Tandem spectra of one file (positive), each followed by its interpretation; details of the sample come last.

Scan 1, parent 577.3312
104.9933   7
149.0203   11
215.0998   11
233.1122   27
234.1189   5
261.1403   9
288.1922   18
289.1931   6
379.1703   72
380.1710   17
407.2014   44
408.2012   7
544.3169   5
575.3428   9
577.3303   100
Unassigned. Elutes at 9.4 min.

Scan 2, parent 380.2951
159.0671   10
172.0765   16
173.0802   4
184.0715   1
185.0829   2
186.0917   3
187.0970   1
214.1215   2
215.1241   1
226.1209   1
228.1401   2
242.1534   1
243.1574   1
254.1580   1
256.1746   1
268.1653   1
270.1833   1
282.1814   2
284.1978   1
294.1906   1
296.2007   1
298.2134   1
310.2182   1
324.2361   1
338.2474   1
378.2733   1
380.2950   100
Ion formula probably C26H38NO+. Confidence 0.61. Elutes at 9.6 min.
Chance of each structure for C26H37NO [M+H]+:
- 19% CCCCCC=CCC=CCCCCCCCc1cc(=O)c2ccccc2[nH]1 (in silico)
- 81% none of these
Peaks:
- 172.0765 = C11H10NO+
- 186.0917 = C12H12NO+
- 214.1215 = C14H16NO+
- 226.1209 = C15H16NO+
- 228.1401 = C15H18NO+
- 242.1534 = C16H20NO+
- 270.1833 = C18H24NO+
- 296.2007 = C20H26NO+ (C6H12 lost)
- 310.2182 = C21H28NO+ (C5H10 lost)
- 338.2474 = C23H32NO+ (C3H6 lost)
- 380.2950 = C26H38NO+ (precursor)

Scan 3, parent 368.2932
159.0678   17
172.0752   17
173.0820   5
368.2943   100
Ion formula probably C25H38NO+. Confidence 0.78. Elutes at 9.8 min.
Chance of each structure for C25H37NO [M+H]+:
- 12% 2-hexadec-7-enylquinolin-8-ol, CCCCCCCCC=CCCCCCCc1ccc2cccc(O)c2n1
- 5% 1-methyl-2-[(Z)-pentadec-9-enyl]quinolin-4-one, CCCCCC=CCCCCCCCCc1cc(=O)c2ccccc2n1C
- 4% CC(C)=CCCC(C)CCCC(C)CCc1c(C)[nH]c2ccccc2c1=O
- 79% none of these
Peaks:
- 172.0752 = C11H10NO+
- 368.2943 = C25H38NO+ (precursor)

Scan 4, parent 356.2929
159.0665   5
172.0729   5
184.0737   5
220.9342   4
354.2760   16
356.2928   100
Tentative formulas, best first: C19H38N3O3+, score 0.21. Elutes at 10.0 min.

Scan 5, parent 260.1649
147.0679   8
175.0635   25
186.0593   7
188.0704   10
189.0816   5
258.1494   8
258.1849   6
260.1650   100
C16H22NO2+; most likely C16H21NO2 as [M+H]+. No structure assigned. Confidence 0.75. Elutes at 10.1 min.
Chance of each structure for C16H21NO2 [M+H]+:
- 12% 2-heptyl-3-hydroxy-4(1H)-Quinolone, CCCCCCCc1nc2ccccc2c(O)c1O
- 88% none of these
Peaks:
- 188.0704 = C11H10NO2+ (C5H12 lost)
- 260.1650 = C16H22NO2+ (precursor)

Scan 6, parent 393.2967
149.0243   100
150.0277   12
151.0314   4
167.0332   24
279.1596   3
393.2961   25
C22H42NaO4+; most likely C22H42O4 as [M+Na]+. No structure assigned. Elutes at 11.6 min.

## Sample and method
Organisms in the study include: Pseudomonas, Stenotrophomonas, Achromobacter
MS platform: maXis
Health: cystic fibrosis lung isolate
Material: bacterial culture
Study: MicrobialIsolates CFlungs
